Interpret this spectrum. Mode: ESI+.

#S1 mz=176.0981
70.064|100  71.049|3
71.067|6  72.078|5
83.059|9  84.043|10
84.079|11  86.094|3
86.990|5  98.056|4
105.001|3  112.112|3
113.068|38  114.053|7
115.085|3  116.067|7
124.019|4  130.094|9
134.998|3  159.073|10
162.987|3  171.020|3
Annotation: Formula: undetermined. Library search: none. Eluted at 14 s.

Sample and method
Sample origin: Homo sapiens
Acquired on: maXis
Sample: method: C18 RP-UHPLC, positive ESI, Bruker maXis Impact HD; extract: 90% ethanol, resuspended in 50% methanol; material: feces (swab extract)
Data set: feeding study
